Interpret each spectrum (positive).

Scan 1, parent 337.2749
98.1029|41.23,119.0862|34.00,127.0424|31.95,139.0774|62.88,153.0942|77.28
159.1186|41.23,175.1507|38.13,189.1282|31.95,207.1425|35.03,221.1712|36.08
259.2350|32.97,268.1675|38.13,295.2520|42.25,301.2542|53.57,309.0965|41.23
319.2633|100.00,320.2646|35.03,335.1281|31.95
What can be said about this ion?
Tentative composition C21H37O3+. tR 10.3 min.

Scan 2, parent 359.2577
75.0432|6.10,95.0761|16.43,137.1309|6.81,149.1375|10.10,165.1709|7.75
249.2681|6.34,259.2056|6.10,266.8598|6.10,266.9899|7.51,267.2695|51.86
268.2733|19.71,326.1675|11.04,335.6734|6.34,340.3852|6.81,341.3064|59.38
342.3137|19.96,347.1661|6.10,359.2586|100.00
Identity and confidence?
Tentative composition C21H36NaO3+. Another ion of the same compound would help confirm this. tR 10.3 min.

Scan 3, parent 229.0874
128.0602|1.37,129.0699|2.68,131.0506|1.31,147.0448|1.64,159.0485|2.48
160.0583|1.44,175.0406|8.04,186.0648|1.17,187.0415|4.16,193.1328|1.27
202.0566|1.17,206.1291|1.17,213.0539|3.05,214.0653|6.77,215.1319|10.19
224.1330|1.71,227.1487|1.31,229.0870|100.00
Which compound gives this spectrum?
Tentative composition C14H13O3+. tR 10.4 min.

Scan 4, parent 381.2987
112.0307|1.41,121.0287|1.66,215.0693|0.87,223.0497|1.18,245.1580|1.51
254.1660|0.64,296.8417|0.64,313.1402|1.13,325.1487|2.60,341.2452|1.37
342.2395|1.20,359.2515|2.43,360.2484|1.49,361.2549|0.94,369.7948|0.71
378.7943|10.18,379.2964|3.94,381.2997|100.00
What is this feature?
Tentative composition C21H42NaO4+. Another ion of the same compound would help confirm this. tR 10.4 min.

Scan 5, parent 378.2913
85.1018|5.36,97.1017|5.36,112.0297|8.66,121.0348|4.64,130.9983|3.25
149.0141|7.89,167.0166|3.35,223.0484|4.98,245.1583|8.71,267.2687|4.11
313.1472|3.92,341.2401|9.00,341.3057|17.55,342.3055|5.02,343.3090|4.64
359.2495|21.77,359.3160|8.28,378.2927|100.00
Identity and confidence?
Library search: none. No formula scored well. Low-mass fragments fit 97.1017 C7H13+, 85.1018 C6H13+. tR 10.4 min.

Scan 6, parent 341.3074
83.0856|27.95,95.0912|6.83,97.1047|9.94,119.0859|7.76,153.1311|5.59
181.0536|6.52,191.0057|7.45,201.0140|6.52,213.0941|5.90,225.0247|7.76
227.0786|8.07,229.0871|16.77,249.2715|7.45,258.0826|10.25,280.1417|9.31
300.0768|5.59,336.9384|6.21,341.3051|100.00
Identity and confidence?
Tentative composition C21H41O3+. This scan alone may not settle the call. tR 10.4 min.

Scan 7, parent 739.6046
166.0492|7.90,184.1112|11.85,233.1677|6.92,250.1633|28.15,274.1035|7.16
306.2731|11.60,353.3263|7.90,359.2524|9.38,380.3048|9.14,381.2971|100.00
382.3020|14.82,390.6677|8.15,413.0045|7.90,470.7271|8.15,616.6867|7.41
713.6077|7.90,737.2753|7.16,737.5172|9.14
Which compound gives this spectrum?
The ion is C42H84NaO8+. This scan alone may not settle the call. tR 10.4 min.
Assigned peaks: m/z 381.2971 C21H42NaO4+

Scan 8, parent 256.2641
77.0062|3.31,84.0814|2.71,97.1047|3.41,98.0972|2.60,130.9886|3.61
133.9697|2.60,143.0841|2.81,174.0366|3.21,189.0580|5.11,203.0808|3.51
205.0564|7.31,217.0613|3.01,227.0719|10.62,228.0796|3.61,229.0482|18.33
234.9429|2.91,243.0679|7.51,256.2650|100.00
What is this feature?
Tentative composition C16H34NO+. This scan alone may not settle the call. tR 10.5 min.

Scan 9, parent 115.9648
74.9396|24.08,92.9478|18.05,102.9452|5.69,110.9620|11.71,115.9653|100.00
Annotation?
Likely inorganic or metal-containing ion. tR 10.6 min.

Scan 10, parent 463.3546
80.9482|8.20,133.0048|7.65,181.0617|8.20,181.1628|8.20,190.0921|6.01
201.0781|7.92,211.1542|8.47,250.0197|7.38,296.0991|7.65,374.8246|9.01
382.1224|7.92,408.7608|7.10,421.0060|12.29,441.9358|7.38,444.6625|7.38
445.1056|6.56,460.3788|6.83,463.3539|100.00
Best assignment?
Tentative composition C30H48NaO2+. Another ion of the same compound would help confirm this. tR 10.6 min.

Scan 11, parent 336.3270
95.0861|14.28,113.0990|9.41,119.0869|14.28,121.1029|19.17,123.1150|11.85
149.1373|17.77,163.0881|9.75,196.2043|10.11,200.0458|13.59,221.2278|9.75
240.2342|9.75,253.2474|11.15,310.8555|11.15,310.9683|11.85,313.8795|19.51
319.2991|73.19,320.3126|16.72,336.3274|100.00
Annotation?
Tentative composition C22H42NO+. tR 10.6 min.

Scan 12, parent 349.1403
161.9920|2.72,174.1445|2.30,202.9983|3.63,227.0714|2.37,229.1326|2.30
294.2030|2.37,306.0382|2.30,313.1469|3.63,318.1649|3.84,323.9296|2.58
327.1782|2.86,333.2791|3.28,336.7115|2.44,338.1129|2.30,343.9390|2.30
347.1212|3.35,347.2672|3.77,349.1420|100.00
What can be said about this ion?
Tentative composition C20H22NaO4+. Another ion of the same compound would help confirm this. tR 10.7 min.

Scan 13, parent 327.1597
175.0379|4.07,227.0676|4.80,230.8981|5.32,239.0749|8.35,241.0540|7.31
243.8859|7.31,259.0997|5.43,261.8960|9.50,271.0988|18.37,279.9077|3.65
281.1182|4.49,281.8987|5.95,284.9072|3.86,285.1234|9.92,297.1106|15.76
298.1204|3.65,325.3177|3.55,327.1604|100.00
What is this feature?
Tentative composition C20H23O4+. tR 10.8 min.

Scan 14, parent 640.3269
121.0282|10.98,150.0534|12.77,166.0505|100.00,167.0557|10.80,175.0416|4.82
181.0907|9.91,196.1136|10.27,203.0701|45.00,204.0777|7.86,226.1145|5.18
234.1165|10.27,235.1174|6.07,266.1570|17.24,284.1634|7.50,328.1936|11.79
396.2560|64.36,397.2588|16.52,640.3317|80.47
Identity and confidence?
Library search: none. Tentative formulas, best first: C32H51NO10P+ (97% of fragment height). tR 10.8 min.

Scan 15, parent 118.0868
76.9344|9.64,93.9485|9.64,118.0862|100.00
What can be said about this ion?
Tentative composition C5H12NO2+. tR 10.8 min.

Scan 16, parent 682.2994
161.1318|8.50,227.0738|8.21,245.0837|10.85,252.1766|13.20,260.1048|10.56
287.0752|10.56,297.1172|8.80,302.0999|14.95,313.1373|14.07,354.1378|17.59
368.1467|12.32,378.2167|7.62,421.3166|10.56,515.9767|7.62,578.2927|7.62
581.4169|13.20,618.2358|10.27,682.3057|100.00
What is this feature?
C40H44NO9+; most likely C40H43NO9 as [M+H]+. No structure assigned. This scan alone may not settle the call. tR 10.8 min.
Chance of each structure for C40H43NO9 [M+H]+: C=CC(C)(C)c1cc2c(O)c3c(c(C(C)(C)C=C)c2oc1=O)OC(C)(C)CC3c1c(OC)cc(O)c2c(=O)c3ccc(OC)c(OC)c3[nH]c12 30%; other 70%
Assigned peaks: m/z 682.3057 C40H44NO9+ precursor; m/z 578.2927 C37H40NO5+; m/z 378.2167 C17H32NO8+; m/z 368.1467 C28H18N+; m/z 354.1378 C20H20NO5+; m/z 302.0999 C23H12N+; m/z 252.1766 C18H22N+; m/z 245.0837 C14H13O4+

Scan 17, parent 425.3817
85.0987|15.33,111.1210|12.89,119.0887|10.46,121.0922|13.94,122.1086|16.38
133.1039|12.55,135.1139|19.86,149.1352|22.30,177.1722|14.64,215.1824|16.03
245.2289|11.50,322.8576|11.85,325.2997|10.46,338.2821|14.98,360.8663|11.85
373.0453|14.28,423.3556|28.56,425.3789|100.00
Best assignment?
The ion is C30H49O+. This scan alone may not settle the call. Much of the strong signal is not assigned to this ion. tR 10.8 min.

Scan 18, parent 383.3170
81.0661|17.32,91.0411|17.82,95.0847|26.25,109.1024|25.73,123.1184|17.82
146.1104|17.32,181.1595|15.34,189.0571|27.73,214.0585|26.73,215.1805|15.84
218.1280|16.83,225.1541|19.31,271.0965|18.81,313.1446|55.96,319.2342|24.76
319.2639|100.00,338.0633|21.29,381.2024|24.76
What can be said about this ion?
Tentative composition C23H43O4+. This scan alone may not settle the call. Much of the strong signal is not assigned to this ion. tR 10.8 min.

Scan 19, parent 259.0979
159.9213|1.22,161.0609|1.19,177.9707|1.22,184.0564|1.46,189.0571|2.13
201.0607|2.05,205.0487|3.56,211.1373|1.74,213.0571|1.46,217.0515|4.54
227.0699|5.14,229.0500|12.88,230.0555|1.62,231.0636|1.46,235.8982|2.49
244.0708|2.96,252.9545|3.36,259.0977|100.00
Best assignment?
Tentative composition C15H15O4+. tR 10.8 min.
Chance of each structure for C15H14O4 [M+H]+: Xanthoxyletin, COc1c2c(cc3oc(=O)ccc13)OC(C)(C)C=C2 7%; 5-Methoxyseselin, COc1cc2c(c3oc(=O)ccc13)C=CC(C)(C)O2 4%; other 89%
Assigned peaks: m/z 259.0977 C15H15O4+ precursor; m/z 229.0500 C13H9O4+ loss of C2H6; m/z 227.0699 C14H11O3+ loss of CH4O; m/z 217.0515 C12H9O4+ loss of C3H6; m/z 213.0571 C13H9O3+ loss of C2H6O; m/z 205.0487 C11H9O4+ loss of C4H6; m/z 189.0571 C11H9O3+ loss of C4H6O; m/z 161.0609 C10H9O2+ loss of C5H6O2

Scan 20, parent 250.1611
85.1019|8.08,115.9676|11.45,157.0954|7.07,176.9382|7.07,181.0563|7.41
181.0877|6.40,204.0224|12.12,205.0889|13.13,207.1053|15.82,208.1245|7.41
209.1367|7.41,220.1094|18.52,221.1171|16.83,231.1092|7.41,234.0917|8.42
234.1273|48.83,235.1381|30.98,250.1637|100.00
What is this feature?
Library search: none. No formula scored well. Low-mass fragments fit 85.1019 C6H13+. tR 10.8 min.

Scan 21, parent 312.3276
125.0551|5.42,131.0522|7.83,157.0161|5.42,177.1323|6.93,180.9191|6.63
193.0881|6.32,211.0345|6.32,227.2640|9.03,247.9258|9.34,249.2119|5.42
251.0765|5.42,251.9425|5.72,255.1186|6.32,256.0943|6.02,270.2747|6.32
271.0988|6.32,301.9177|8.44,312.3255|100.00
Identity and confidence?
Tentative composition C20H42NO+. This scan alone may not settle the call. tR 10.8 min.

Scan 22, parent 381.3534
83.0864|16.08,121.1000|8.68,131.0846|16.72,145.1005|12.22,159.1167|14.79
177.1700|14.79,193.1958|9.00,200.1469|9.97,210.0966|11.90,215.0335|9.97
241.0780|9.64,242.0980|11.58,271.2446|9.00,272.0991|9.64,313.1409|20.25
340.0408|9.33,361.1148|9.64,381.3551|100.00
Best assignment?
Tentative composition C28H45+. This scan alone may not settle the call. tR 10.9 min.

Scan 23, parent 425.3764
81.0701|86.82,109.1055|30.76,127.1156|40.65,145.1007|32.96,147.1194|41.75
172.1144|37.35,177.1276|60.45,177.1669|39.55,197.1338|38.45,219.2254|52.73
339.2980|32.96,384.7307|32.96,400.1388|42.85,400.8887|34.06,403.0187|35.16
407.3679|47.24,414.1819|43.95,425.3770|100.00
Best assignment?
Tentative composition C30H49O+. Much of the strong signal is not assigned to this ion. tR 11.0 min.

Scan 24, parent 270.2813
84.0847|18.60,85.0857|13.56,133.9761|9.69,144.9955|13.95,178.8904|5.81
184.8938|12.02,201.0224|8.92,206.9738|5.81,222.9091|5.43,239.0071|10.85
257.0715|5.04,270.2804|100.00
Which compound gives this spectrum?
Tentative composition C17H36NO+. This scan alone may not settle the call. tR 11.0 min.

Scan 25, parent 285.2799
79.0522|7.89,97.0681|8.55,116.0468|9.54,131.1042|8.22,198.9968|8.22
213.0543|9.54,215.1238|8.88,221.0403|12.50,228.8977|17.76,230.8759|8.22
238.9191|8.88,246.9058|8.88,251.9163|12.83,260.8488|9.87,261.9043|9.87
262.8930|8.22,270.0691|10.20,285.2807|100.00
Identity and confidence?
Tentative composition C18H37O2+. This scan alone may not settle the call. tR 11.0 min.

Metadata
Organism or sample type: Citrus sinensis
Acquired on: maXis 4G
Preparation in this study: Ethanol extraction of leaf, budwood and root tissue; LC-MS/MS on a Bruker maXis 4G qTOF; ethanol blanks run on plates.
This injection: disease rating: 3.5; genotype: rootstock Swingle; setting: orchard grove; strain: Hamlin scion; material: Roots; extract: ethanol; health: Sick
Study: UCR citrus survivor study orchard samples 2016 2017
